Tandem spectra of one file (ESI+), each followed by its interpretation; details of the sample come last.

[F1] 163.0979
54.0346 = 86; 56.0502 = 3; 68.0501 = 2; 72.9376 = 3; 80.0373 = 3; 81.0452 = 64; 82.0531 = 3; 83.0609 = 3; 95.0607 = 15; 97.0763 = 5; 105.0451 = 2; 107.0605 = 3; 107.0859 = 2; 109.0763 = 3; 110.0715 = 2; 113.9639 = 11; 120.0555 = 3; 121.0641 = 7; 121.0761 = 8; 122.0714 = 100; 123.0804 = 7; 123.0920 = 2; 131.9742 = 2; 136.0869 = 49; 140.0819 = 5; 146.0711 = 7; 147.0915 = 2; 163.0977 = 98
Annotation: Low-mass fragments fit 146.0711 C8H8N3+, 136.0869 C7H10N3+, 123.0804 C8H11O+, 122.0714 C6H8N3+, 121.0761 C7H9N2+, 95.0607 C5H7N2+, 81.0452 C4H5N2+. No formula scored well. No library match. Elutes at 537 s.

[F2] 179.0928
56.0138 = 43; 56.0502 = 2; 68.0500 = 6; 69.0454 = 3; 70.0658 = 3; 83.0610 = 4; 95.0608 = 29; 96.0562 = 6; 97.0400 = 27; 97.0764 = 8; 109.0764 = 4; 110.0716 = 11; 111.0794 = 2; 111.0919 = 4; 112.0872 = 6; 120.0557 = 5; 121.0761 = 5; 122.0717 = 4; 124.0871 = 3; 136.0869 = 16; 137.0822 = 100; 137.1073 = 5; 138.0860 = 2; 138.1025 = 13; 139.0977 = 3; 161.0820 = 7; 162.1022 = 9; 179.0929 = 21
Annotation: Low-mass fragments fit 161.0820 C8H9N4+, 137.0822 C6H9N4+, 136.0869 C7H10N3+, 112.0872 C5H10N3+, 110.0716 C5H8N3+, 97.0764 C5H9N2+, 97.0400 C4H5N2O+, 96.0562 C4H6N3+, 95.0608 C5H7N2+, 68.0500 C4H6N+. No formula scored well. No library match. Elutes at 537 s.

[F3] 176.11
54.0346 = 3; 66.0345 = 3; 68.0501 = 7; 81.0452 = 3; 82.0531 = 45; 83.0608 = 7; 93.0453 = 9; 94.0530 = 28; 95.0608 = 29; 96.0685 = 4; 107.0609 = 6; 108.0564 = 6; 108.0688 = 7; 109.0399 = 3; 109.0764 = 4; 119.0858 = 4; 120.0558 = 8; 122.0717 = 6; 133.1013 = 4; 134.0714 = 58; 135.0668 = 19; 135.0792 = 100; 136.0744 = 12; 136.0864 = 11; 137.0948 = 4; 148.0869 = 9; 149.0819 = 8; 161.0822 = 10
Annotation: No formula scored well. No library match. Elutes at 537 s.

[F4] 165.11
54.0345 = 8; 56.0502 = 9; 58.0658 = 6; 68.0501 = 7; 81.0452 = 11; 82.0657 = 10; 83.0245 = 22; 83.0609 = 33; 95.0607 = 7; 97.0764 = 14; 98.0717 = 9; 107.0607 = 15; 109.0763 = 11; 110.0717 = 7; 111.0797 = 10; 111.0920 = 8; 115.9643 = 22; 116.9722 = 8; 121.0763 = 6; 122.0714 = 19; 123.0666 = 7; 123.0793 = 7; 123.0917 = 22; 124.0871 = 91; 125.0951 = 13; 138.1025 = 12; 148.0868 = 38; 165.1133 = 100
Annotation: Low-mass fragments fit 111.0920 C6H11N2+, 98.0717 C4H8N3+, 97.0764 C5H9N2+, 83.0609 C4H7N2+, 82.0657 C5H8N+, 68.0501 C4H6N+. No formula scored well. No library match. Elutes at 538 s.

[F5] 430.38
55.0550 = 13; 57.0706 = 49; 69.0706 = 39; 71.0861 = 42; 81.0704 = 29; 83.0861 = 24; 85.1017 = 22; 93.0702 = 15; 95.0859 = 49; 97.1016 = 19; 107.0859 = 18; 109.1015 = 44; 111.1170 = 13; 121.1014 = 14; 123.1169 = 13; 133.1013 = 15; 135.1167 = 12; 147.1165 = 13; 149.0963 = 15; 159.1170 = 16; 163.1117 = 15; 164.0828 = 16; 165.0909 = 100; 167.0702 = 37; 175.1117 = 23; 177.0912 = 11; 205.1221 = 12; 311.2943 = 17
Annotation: Low-mass fragments fit 163.1117 C11H15O+, 159.1170 C12H15+, 149.0963 C10H13O+, 135.1167 C10H15+, 133.1013 C10H13+, 123.1169 C9H15+, 121.1014 C9H13+, 111.1170 C8H15+, 109.1015 C8H13+, 107.0859 C8H11+, 97.1016 C7H13+, 95.0859 C7H11+, 93.0702 C7H9+, 85.1017 C6H13+, 83.0861 C6H11+, 81.0704 C6H9+, 71.0861 C5H11+. No formula scored well. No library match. Elutes at 538 s.

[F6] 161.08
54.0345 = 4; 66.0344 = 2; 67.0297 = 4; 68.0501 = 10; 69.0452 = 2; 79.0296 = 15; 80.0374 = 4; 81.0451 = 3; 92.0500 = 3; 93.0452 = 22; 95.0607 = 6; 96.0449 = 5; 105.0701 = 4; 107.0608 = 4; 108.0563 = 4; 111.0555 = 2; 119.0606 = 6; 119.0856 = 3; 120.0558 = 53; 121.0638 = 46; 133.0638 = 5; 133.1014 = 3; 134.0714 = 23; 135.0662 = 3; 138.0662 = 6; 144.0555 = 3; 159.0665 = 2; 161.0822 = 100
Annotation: Low-mass fragments fit 108.0563 C5H6N3+, 107.0608 C6H7N2+, 96.0449 C5H6NO+, 95.0607 C5H7N2+, 93.0452 C5H5N2+, 92.0500 C6H6N+, 81.0451 C4H5N2+, 79.0296 C4H3N2+, 68.0501 C4H6N+, 67.0297 C3H3N2+. No formula scored well. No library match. Elutes at 538 s.

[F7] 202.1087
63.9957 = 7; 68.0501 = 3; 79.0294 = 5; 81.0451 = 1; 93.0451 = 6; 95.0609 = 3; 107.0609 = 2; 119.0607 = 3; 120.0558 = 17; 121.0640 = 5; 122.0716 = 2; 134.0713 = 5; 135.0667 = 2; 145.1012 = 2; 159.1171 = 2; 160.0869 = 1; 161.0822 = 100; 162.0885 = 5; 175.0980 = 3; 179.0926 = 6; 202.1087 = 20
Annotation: Low-mass fragments fit 161.0822 C8H9N4+, 120.0558 C6H6N3+, 93.0451 C5H5N2+, 79.0294 C4H3N2+. No formula scored well. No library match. Elutes at 538 s.

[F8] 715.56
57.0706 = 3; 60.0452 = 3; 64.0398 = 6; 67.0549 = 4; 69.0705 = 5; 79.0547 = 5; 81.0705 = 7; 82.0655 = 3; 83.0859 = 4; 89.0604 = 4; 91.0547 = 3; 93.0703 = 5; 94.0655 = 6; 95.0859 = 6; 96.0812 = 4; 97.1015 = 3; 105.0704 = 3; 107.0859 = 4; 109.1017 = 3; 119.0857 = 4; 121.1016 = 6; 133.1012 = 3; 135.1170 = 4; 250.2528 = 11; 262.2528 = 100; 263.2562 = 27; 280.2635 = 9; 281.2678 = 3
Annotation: Low-mass fragments fit 121.1016 C9H13+, 95.0859 C7H11+, 94.0655 C6H8N+, 93.0703 C7H9+, 81.0705 C6H9+. No formula scored well. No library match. Elutes at 539 s.

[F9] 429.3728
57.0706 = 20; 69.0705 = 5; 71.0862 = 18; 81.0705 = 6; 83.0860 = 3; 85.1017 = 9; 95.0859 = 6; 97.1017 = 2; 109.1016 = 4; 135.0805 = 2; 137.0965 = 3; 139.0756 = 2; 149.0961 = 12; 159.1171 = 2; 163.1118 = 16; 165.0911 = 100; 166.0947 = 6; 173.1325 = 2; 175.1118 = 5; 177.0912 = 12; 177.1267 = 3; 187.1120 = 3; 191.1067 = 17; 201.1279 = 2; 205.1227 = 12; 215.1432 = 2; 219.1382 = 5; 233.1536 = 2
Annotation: Low-mass fragments fit 163.1118 C11H15O+, 149.0961 C10H13O+, 95.0859 C7H11+, 85.1017 C6H13+, 81.0705 C6H9+, 71.0862 C5H11+. No formula scored well. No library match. Elutes at 540 s.

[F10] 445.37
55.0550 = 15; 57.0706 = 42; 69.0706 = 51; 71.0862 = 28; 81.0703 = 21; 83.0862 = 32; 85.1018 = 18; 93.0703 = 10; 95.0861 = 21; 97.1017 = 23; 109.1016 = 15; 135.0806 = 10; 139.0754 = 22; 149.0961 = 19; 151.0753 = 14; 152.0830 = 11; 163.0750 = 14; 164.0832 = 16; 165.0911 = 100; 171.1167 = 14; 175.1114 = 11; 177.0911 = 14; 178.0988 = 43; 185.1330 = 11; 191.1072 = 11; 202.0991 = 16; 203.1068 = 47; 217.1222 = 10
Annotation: Low-mass fragments fit 171.1167 C13H15+, 149.0961 C10H13O+, 135.0806 C9H11O+, 109.1016 C8H13+, 97.1017 C7H13+, 95.0861 C7H11+, 93.0703 C7H9+, 85.1018 C6H13+, 81.0703 C6H9+, 71.0862 C5H11+. No formula scored well. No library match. Elutes at 540 s.

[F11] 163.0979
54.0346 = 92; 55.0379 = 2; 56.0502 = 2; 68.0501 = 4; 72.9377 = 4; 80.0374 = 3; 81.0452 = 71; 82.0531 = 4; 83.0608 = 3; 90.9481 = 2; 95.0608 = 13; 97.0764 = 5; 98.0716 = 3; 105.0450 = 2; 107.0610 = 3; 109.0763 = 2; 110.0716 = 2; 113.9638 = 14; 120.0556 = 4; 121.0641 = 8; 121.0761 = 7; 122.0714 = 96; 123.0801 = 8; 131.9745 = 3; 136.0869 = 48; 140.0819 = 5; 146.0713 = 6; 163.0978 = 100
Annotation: Low-mass fragments fit 146.0713 C8H8N3+, 136.0869 C7H10N3+, 122.0714 C6H8N3+, 121.0761 C7H9N2+, 95.0608 C5H7N2+, 81.0452 C4H5N2+. No formula scored well. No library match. Elutes at 540 s.

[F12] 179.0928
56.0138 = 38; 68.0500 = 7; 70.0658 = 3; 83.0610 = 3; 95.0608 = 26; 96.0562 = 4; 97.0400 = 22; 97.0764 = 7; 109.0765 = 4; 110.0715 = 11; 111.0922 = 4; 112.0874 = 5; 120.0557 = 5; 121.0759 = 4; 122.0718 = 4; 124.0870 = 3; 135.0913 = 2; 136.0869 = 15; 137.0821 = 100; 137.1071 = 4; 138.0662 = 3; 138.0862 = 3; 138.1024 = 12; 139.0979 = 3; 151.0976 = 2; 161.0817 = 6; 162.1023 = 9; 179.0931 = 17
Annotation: Low-mass fragments fit 161.0817 C7H13O4+, 137.0821 C6H9N4+, 136.0869 C7H10N3+, 120.0557 C6H6N3+, 110.0715 C5H8N3+, 97.0764 C5H9N2+, 97.0400 C4H5N2O+, 95.0608 C5H7N2+, 68.0500 C4H6N+. No formula scored well. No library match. Elutes at 540 s.

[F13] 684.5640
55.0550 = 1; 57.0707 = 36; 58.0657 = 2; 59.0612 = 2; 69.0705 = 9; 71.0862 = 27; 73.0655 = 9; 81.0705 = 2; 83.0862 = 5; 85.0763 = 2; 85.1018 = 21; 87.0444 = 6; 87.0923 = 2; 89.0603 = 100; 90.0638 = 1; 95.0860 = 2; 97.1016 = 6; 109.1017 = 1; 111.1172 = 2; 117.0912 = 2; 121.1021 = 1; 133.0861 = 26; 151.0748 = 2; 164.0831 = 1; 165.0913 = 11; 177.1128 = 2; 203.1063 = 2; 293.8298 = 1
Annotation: Low-mass fragments fit 165.0913 C10H13O2+, 133.0861 C6H13O3+, 97.1016 C7H13+, 89.0603 C4H9O2+, 87.0444 C4H7O2+, 85.1018 C6H13+, 83.0862 C6H11+, 69.0705 C5H9+. Often a marker: 133.0861 (polyethylene glycol unit), 89.0603 (polyethylene glycol unit); isomers are possible. No formula scored well. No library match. Elutes at 541 s.

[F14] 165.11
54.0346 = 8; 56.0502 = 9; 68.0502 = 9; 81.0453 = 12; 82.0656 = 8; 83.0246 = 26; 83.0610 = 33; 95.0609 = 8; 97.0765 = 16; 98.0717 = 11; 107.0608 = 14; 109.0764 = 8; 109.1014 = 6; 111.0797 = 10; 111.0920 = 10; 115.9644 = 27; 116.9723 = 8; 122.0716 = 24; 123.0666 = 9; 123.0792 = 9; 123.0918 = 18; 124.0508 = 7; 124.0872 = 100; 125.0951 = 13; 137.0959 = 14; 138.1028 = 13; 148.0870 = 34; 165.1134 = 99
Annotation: Low-mass fragments fit 111.0920 C6H11N2+, 98.0717 C4H8N3+, 97.0765 C5H9N2+, 83.0610 C4H7N2+, 82.0656 C5H8N+. No formula scored well. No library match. Elutes at 541 s.

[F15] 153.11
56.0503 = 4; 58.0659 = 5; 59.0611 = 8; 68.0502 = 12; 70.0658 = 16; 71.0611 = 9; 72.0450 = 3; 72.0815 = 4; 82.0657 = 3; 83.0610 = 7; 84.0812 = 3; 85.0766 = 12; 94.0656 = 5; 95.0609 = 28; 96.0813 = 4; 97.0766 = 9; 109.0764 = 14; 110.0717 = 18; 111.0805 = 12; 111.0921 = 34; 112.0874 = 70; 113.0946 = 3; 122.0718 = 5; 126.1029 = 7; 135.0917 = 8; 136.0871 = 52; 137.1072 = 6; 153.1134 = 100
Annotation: Low-mass fragments fit 85.0766 C4H9N2+. No formula scored well. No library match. Elutes at 541 s.

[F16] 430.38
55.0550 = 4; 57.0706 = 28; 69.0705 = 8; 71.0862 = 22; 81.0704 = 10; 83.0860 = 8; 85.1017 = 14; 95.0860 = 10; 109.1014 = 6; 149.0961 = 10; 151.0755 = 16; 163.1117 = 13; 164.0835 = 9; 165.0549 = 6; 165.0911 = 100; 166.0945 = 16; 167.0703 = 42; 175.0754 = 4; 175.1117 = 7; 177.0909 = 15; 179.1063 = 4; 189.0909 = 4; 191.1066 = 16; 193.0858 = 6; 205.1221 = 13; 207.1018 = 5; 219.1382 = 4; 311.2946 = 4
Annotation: Low-mass fragments fit 163.1117 C11H15O+, 149.0961 C10H13O+, 109.1014 C8H13+, 95.0860 C7H11+, 85.1017 C6H13+, 83.0860 C6H11+, 81.0704 C6H9+, 71.0862 C5H11+, 69.0705 C5H9+. No formula scored well. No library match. Elutes at 541 s.

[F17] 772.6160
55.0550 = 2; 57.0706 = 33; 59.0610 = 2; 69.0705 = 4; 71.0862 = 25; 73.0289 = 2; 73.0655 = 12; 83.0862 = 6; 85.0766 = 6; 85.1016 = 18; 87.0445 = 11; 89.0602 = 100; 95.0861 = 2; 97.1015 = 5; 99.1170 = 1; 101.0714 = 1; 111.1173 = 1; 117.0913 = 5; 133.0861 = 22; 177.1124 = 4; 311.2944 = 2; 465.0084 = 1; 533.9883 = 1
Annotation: Low-mass fragments fit 133.0861 C6H13O3+, 117.0913 C6H13O2+, 97.1015 C7H13+, 89.0602 C4H9O2+, 87.0445 C4H7O2+, 85.1016 C6H13+, 85.0766 C4H9N2+, 83.0862 C6H11+, 73.0655 C4H9O+, 71.0862 C5H11+. Often a marker: 133.0861 (polyethylene glycol unit), 89.0602 (polyethylene glycol unit); isomers are possible. No formula scored well. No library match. Elutes at 542 s.

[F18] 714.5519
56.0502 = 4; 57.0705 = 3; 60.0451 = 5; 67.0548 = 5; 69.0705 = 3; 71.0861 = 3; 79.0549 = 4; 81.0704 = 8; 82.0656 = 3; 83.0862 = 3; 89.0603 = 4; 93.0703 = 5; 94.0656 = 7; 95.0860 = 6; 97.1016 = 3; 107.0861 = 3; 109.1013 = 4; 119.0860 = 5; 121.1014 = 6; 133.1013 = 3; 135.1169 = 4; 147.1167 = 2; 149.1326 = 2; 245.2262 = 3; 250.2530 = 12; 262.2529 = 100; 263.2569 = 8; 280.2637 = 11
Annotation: Low-mass fragments fit 121.1014 C9H13+, 95.0860 C7H11+, 94.0656 C6H8N+, 81.0704 C6H9+, 67.0548 C5H7+. No formula scored well. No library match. Elutes at 542 s.

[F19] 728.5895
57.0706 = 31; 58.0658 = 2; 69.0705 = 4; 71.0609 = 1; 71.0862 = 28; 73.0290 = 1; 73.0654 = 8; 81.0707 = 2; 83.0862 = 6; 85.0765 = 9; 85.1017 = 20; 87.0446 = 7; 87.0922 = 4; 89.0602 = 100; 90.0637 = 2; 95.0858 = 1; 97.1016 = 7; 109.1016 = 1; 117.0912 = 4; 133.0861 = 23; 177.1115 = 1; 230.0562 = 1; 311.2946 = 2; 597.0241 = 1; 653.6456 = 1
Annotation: Low-mass fragments fit 133.0861 C6H13O3+, 97.1016 C7H13+, 89.0602 C4H9O2+, 87.0446 C4H7O2+, 85.1017 C6H13+, 85.0765 C4H9N2+, 83.0862 C6H11+, 73.0654 C4H9O+, 71.0862 C5H11+. Often a marker: 133.0861 (polyethylene glycol unit), 89.0602 (polyethylene glycol unit); isomers are possible. No formula scored well. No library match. Elutes at 542 s.

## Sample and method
Sample origin: Euphorbiaceae
Acquired on: Q-Exactive Plus
Preparation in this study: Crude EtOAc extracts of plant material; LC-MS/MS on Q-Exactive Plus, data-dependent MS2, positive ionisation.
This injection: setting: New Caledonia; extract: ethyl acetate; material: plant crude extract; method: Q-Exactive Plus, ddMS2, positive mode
Study: New Caledonian Euphorbiaceae part2
Accession: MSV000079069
